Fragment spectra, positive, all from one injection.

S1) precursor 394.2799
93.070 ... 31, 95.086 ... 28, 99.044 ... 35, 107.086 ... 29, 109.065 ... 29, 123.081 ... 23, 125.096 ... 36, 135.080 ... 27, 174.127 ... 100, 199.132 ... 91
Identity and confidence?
Candidate ion formulas, none certain: C19H40NO7+ (score 0.82, explains 100%). If right, neutral C19H36O7, [M+NH4]+. Under C19H40NO7+: fragment formulas: 199.132 C11H19O3+, 174.127 C12H16N+, 135.080 C9H11O+, 125.096 C8H13O+, 123.081 C8H11O+, 109.065 C7H9O+, 107.086 C8H11+, 99.044 C5H7O2+, 95.086 C7H11+, 93.070 C7H9+. Eluted at 207 s.

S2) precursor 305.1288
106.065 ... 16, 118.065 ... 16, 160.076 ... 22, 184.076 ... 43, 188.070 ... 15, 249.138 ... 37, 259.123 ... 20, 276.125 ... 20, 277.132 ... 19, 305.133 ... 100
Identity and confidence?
Precursor loses CH2O2 to 259.123. Candidate ion formulas, none certain: C19H17N2O2+ (score 0.78, explains 91%). If right, neutral C19H16N2O2, [M+H]+. Under C19H17N2O2+: fragments: 259.123 C18H15N2+, 249.138 C17H17N2+, 188.070 C11H10NO2+, 184.076 C12H10NO+, 160.076 C10H10NO+, 118.065 C8H8N+, 106.065 C7H8N+. Eluted at 207 s.

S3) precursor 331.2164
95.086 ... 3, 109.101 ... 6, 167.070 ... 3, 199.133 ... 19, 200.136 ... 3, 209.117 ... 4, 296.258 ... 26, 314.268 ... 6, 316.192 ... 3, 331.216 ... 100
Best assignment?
Low-mass fragments fit 109.101 C8H13+, 95.086 C7H11+. Eluted at 208 s.

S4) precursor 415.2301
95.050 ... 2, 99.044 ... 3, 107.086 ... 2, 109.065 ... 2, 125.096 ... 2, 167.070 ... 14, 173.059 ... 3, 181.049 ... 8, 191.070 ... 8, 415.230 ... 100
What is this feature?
Low-mass fragments fit 125.096 C8H13O+, 109.065 C7H9O+, 107.086 C8H11+, 99.044 C5H7O2+, 95.050 C6H7O+. Candidate ion formulas, none certain: C19H36NaO8+ (score 0.11, explains 92%). Eluted at 208 s.

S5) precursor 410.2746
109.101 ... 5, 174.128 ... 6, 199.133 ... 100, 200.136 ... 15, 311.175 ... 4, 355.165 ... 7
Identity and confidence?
Low-mass fragments fit 174.128 C12H16N+, 109.101 C8H13+. Candidate ion formulas, none certain: C19H40NO8+ (score 0.46, explains 54%). Eluted at 209 s.

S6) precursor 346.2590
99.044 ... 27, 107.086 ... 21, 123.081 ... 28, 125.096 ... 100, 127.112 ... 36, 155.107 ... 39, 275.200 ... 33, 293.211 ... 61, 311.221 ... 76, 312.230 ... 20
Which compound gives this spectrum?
C18H36NO5+; most likely C18H32O5 as [M+NH4]+. No structure assigned. (p = 0.89). Eluted at 209 s.
Fragment ions: 311.221 C18H31O4+; 293.211 C18H29O3+; 275.200 C18H27O2+; 155.107 C9H15O2+; 127.112 C8H15O+; 125.096 C8H13O+; 123.081 C8H11O+; 107.086 C8H11+; 99.044 C5H7O2+

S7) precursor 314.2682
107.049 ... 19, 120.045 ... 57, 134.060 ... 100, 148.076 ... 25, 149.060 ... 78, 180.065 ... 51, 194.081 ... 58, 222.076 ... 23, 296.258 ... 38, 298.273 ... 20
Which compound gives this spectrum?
Tentative composition C18H36NO3+. Eluted at 210 s.

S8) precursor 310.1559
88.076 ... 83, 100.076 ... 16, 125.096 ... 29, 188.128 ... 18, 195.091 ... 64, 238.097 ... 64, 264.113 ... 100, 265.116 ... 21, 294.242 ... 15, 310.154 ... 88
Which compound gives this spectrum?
Low-mass fragments fit 125.096 C8H13O+, 100.076 C5H10NO+, 88.076 C4H10NO+. Eluted at 211 s.

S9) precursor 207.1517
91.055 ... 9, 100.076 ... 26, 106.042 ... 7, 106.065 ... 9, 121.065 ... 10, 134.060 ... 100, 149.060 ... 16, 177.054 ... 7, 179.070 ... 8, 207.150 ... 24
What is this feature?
Unassigned. Eluted at 211 s.

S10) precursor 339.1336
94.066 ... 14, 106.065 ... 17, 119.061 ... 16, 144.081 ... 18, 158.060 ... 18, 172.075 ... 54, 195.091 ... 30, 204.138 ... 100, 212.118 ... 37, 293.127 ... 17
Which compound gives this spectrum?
C19H19N2O4+; most likely C19H18N2O4 as [M+H]+. No structure assigned. (p = 0.78). Eluted at 212 s.
Fragment ions: 293.127 C18H17N2O2+; 195.091 C13H11N2+; 172.075 C11H10NO+; 158.060 C10H8NO+; 144.081 C10H10N+; 119.061 C7H7N2+; 106.065 C7H8N+; 94.066 C6H8N+

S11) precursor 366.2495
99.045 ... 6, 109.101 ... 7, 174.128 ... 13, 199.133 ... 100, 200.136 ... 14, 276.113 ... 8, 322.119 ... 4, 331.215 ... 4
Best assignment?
Low-mass fragments fit 174.128 C12H16N+, 109.101 C8H13+, 99.045 C5H7O2+. Candidate ion formulas, none certain: C17H36NO7+ (score 0.23, explains 74%). Eluted at 212 s.

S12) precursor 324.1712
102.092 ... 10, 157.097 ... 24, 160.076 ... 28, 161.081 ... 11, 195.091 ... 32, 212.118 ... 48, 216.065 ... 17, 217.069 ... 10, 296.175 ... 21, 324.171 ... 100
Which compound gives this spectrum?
Low-mass fragments fit 157.097 C7H13N2O2+, 102.092 C5H12NO+. Candidate ion formulas, none certain: C19H22N3O2+ (score 0.09, explains 74%). Eluted at 213 s.

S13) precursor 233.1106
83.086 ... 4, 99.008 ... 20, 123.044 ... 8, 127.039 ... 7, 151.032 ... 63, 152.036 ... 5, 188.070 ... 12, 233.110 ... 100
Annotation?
Tentative composition C13H17N2S+. This spectrum alone may not be enough to confirm it. (p = 0.84). Eluted at 214 s.
Possible structures for C13H16N2S [M+H]+ (probability): 0.24 N-Cyclohexyl-1,3-benzothiazol-2-amine, c1ccc2sc(NC3CCCCC3)nc2c1; 0.76 none of these
Fragment ions: 233.110 C13H17N2S+ (precursor); 151.032 C7H7N2S+; 83.086 C6H11+

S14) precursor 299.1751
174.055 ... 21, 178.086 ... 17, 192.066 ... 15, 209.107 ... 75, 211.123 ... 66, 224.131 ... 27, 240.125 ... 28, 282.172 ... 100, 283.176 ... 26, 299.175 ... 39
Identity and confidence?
Tentative composition C18H23N2O2+. (p = 0.69). Eluted at 215 s.
Fragment ions: 299.175 C18H23N2O2+ (precursor); 282.172 C18H22N2O+•; 240.125 C15H16N2O+•; 224.131 C15H16N2+•; 211.123 C14H15N2+; 209.107 C14H13N2+; 178.086 C10H12NO2+; 174.055 C10H8NO2+

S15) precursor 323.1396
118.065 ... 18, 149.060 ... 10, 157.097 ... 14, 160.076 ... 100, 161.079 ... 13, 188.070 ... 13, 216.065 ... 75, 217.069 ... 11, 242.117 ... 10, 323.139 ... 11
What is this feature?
C19H19N2O3+; most likely C19H18N2O3 as [M+H]+. No structure assigned. (p = 0.83). Eluted at 215 s.
Fragment ions: 323.139 C19H19N2O3+ (precursor); 242.117 C15H16NO2+; 216.065 C12H10NO3+; 188.070 C11H10NO2+; 160.076 C10H10NO+; 157.097 C7H13N2O2+; 149.060 C9H9O2+; 118.065 C8H8N+

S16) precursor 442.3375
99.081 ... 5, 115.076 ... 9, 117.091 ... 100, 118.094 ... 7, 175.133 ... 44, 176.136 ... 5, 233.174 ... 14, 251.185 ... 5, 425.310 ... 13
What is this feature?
Likely PPG (7), CC(O)COC(C)COC(C)COC(C)COC(C)COC(C)COC(C)CO (C21H44O8, [M+NH4]+). (p = 0.74). Eluted at 216 s.
Possible structures for C21H44O8 [M+NH4]+ (probability): 0.74 PPG (7), CC(O)COC(C)COC(C)COC(C)COC(C)COC(C)COC(C)CO; 0.04 CC(O)COCC(C)OCC(C)OCC(C)OCC(C)OCC(C)OCC(C)O; 0.22 none of these
Fragment ions: 425.310 C21H45O8+; 251.185 C12H27O5+; 233.174 C12H25O4+; 175.133 C9H19O3+; 117.091 C6H13O2+; 115.076 C6H11O2+; 99.081 C6H11O+

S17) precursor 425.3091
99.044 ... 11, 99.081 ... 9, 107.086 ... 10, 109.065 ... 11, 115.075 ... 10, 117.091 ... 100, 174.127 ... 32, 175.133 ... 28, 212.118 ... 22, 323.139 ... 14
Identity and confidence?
Likely PPG (7), CC(O)COC(C)COC(C)COC(C)COC(C)COC(C)COC(C)CO or a close isomer (C21H44O8, [M+H]+). (p = 0.75). Eluted at 216 s.
Possible structures for C21H44O8 [M+H]+ (probability): 0.33 PPG (7), CC(O)COC(C)COC(C)COC(C)COC(C)COC(C)COC(C)CO; 0.05 OCCCOCCCOCCCOCCCOCCCOCCCOCCCO; 0.04 CC(O)COCC(C)OCC(C)OCC(C)OCC(C)OCC(C)OCC(C)O; 0.58 none of these
Fragment ions: 175.133 C9H19O3+; 117.091 C6H13O2+; 115.075 C6H11O2+; 109.065 C7H9O+; 107.086 C8H11+; 99.081 C6H11O+; 99.044 C5H7O2+

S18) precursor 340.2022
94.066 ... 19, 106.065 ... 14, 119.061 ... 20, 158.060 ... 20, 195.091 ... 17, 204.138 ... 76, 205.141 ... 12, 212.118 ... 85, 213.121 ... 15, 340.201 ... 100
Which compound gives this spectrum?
Low-mass fragments fit 119.061 C7H7N2+, 106.065 C7H8N+, 94.066 C6H8N+. Candidate ion formulas, none certain: C20H26N3O2+ (score 0.41, explains 83%). Eluted at 216 s.

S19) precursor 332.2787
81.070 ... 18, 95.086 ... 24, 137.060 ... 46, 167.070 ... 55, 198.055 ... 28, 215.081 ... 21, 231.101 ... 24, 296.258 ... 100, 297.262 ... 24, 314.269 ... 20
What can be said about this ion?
C18H38NO4+; most likely C18H37NO4 as [M+H]+. No structure assigned. (p = 0.76). Eluted at 217 s.
Fragment ions: 314.269 C18H36NO3+; 296.258 C18H34NO2+; 137.060 C8H9O2+; 95.086 C7H11+; 81.070 C6H9+

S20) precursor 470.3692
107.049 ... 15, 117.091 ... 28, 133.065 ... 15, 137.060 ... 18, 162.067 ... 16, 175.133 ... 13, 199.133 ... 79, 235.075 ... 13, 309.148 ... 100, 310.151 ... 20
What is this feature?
Low-mass fragments fit 117.091 C6H13O2+, 107.049 C7H7O+. Eluted at 217 s.

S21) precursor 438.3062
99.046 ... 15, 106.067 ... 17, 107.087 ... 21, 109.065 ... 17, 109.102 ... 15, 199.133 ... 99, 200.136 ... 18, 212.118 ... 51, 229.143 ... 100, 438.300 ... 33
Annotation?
Low-mass fragments fit 109.102 C8H13+, 109.065 C7H9O+. Eluted at 217 s.

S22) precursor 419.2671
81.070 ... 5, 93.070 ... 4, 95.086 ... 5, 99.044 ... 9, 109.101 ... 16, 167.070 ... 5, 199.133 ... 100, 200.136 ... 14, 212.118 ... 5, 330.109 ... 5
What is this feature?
Low-mass fragments fit 109.101 C8H13+, 99.044 C5H7O2+, 81.070 C6H9+. Eluted at 218 s.

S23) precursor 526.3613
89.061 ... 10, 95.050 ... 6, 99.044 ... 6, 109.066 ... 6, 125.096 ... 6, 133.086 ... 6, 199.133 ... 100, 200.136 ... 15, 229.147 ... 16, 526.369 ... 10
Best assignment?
Low-mass fragments fit 133.086 C6H13O3+, 125.096 C8H13O+, 99.044 C5H7O2+, 95.050 C6H7O+. Eluted at 219 s.

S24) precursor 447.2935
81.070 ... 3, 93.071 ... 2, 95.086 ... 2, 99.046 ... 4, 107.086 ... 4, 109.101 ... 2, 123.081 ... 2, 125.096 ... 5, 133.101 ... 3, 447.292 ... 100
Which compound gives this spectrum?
[M+Na]+ of C21H44O8; a weak lead is PPG (7), CC(O)COC(C)COC(C)COC(C)COC(C)COC(C)COC(C)CO or something close to it. Another ion of the same compound would help confirm this. (p = 0.62). Eluted at 220 s.
Fragment ions: 447.292 C21H44NaO8+ (precursor); 133.101 C10H13+; 125.096 C8H13O+; 123.081 C8H11O+; 109.101 C8H13+; 107.086 C8H11+; 95.086 C7H11+; 81.070 C6H9+

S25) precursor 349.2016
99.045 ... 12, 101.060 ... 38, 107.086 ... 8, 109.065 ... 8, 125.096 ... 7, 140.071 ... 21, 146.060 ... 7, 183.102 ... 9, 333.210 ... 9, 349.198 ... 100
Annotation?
Low-mass fragments fit 140.071 C7H10NO2+, 125.096 C8H13O+, 109.065 C7H9O+, 107.086 C8H11+, 101.060 C5H9O2+. Eluted at 220 s.

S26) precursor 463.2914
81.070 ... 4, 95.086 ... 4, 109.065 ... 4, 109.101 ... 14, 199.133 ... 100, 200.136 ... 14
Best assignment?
Low-mass fragments fit 109.101 C8H13+. Candidate ion formulas, none certain: C24H39N4O5+ (score 0.12, explains 81%). Eluted at 220 s.

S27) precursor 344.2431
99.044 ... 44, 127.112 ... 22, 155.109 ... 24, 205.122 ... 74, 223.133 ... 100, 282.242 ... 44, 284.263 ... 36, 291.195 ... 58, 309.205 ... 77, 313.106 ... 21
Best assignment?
Ion formula C18H34NO5+; adduct and structure open. (p = 0.96). Eluted at 221 s.
Fragment ions: 309.205 C18H29O4+; 291.195 C18H27O3+; 282.242 C17H32NO2+; 127.112 C8H15O+; 99.044 C5H7O2+

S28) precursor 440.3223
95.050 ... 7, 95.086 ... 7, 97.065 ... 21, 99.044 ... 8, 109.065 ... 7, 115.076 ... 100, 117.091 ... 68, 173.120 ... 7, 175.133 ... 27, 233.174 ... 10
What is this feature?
C21H46NO8+; most likely C21H42O8 as [M+NH4]+. No structure assigned. (p = 0.82). Eluted at 222 s.
Fragment ions: 233.174 C12H25O4+; 175.133 C9H19O3+; 117.091 C6H13O2+; 115.076 C6H11O2+; 109.065 C7H9O+; 99.044 C5H7O2+; 97.065 C6H9O+; 95.086 C7H11+; 95.050 C6H7O+

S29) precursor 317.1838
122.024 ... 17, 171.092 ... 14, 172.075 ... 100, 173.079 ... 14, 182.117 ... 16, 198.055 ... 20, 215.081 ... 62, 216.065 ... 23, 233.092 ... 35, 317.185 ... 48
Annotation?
Tentative composition C18H25N2O3+. (p = 0.61). Eluted at 222 s.
Fragment ions: 317.185 C18H25N2O3+ (precursor); 233.092 C12H13N2O3+; 216.065 C12H10NO3+; 215.081 C12H11N2O2+; 182.117 C10H16NO2+; 172.075 C11H10NO+; 171.092 C11H11N2+; 122.024 C6H4NO2+

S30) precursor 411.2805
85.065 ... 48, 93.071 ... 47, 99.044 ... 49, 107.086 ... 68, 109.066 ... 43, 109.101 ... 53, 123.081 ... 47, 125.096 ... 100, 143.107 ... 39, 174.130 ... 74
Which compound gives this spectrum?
Low-mass fragments fit 143.107 C8H15O2+, 125.096 C8H13O+, 123.081 C8H11O+, 109.101 C8H13+, 107.086 C8H11+, 99.044 C5H7O2+, 85.065 C5H9O+. Eluted at 222 s.

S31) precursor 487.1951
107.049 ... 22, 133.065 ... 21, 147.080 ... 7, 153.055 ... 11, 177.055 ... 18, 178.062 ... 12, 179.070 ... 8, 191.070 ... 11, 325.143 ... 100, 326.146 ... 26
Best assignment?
Precursor loses C6H10O5 to 325.143. Low-mass fragments fit 153.055 C8H9O3+, 107.049 C7H7O+. Eluted at 223 s.

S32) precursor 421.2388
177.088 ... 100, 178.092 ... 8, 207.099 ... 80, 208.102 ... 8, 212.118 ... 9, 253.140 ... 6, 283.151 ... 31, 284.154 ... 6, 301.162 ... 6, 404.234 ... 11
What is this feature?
Likely COCOCN(COC)c1nc(N(COC)COC)nc(N(COC)COC)n1 (C16H32N6O7, [M+H]+). (p = 0.73). Eluted at 223 s.
Possible structures for C16H32N6O7 [M+H]+ (probability): 0.73 COCOCN(COC)c1nc(N(COC)COC)nc(N(COC)COC)n1; 0.27 none of these
Fragment ions: 301.162 C11H21N6O4+; 283.151 C10H23N2O7+; 253.140 C9H21N2O6+; 212.118 C13H14N3+; 207.099 C8H11N6O+; 177.088 C7H9N6+

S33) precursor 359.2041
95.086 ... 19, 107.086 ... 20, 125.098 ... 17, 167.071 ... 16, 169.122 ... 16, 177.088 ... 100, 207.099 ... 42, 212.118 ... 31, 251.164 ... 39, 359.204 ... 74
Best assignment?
Low-mass fragments fit 169.122 C10H17O2+, 107.086 C8H11+, 95.086 C7H11+. Candidate ion formulas, none certain: C16H32NaO7+ (score 0.15, explains 88%). Eluted at 224 s.

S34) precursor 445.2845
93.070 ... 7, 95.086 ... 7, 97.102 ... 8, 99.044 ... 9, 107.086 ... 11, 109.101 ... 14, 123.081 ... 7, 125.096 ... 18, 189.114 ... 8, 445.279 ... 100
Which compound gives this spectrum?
Candidate ion formulas, none certain: C29H37N2O2+ (score 0.80, explains 92%). If right, neutral C29H36N2O2, [M+H]+. Under C29H37N2O2+: assigned ions: 125.096 C8H13O+, 123.081 C8H11O+, 109.101 C8H13+, 107.086 C8H11+, 99.044 C5H7O2+, 97.102 C7H13+, 95.086 C7H11+, 93.070 C7H9+. Eluted at 224 s.

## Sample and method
Source given for the study: Bike
MS platform: Q Exactive
Preparation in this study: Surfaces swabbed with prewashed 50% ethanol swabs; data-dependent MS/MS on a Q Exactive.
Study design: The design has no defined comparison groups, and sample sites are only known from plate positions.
This injection: extract: 50% ethanol swab; setting: bike and helmet surfaces; material: swab of bike, helmet or lock surface
Title: Wide MS Course Human Habitat Group 1
